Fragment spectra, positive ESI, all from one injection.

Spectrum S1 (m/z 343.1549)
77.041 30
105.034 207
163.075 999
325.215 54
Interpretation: Formula candidates: C21H19N4O+ (score 0.24, explains 54%). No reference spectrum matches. Eluted at 55 s.

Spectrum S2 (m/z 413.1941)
55.057 33
59.064 65
88.114 35
100.112 203
101.118 77
105.070 76 C8H9+
119.088 128
133.066 720 C9H9O+
135.073 26
135.086 26
199.169 42 C12H23O2+
263.125 36
279.122 519 C15H19O5+
301.136 26
360.304 84
395.137 44
395.312 110
396.287 110
413.200 999 C24H29O6+ precursor
Interpretation: Tentative composition C24H29O6+. A better scan would help confirm this. Eluted at 55 s.

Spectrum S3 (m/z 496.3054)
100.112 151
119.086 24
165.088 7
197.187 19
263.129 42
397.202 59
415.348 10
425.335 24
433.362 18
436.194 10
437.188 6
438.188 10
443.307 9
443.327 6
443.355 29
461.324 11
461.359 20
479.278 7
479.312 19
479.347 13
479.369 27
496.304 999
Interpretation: Small ions: 119.086 C9H11+, 100.112 C6H14N+. Formula candidates: C30H42NO5+ (score 0.11, explains 37%). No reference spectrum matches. Eluted at 56 s.

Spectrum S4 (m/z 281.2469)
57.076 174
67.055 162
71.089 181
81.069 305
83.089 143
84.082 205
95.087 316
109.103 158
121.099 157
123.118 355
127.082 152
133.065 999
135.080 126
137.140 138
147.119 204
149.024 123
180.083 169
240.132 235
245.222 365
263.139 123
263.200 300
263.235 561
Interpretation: Small ions: 67.055 C5H7+. No formula scored well. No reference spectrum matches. Eluted at 58 s.

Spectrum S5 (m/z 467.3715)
175.147 60
177.165 42 C13H21+
246.156 60
265.216 67 C17H29O2+
279.233 57 C18H31O2+
281.229 43
291.235 94
337.237 47 C20H33O4+
371.334 73
385.344 90 C27H45O+ loss of CH6O4
389.337 208
395.333 84 C28H43O+ loss of H8O4
403.356 371 C27H47O2+ loss of CH2O2 + H2O
407.182 85
413.341 415 C28H45O2+ loss of 3 H2O
421.363 204
431.354 999 C28H47O3+ loss of 2 H2O
432.301 70
449.363 585 C28H49O4+ loss of H2O
450.220 45
450.342 45
467.370 819 C28H51O5+ precursor
Interpretation: Composition C28H51O5+; not identified further. A better scan would help confirm this. Eluted at 59 s.

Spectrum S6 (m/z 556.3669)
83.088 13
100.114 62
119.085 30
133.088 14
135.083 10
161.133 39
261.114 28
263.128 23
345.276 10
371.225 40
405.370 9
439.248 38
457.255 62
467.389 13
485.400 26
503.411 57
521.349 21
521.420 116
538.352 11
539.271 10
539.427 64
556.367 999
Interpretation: Small ions: 161.133 C12H17+, 119.085 C9H11+. No formula scored well. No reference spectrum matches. Eluted at 59 s.

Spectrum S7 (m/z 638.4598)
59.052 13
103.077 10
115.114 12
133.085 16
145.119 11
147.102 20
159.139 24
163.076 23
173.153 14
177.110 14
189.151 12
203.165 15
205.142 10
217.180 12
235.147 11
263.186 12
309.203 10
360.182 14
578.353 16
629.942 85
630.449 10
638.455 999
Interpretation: Small ions: 159.139 C9H19O2+, 147.102 C7H15O3+. No formula scored well. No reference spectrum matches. Eluted at 61 s.

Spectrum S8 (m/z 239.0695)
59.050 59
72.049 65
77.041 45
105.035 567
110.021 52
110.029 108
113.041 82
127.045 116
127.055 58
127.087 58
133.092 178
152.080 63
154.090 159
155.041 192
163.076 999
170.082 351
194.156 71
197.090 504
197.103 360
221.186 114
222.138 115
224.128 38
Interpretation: Small ions: 127.087 C6H11N2O+, 127.055 C10H7+, 59.050 C3H7O+. No formula scored well. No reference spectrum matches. Eluted at 63 s.

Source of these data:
Organism: Homo sapiens
Study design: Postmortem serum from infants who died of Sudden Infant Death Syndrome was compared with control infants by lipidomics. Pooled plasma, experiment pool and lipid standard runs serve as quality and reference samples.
Run details: material: postmortem serum; clinical group: Sudden Infant Death Syndrome; method: positive mode
Project: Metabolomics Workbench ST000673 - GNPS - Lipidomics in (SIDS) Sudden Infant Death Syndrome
Keywords: Metabolomics Workbench, ST000673, MS analysis
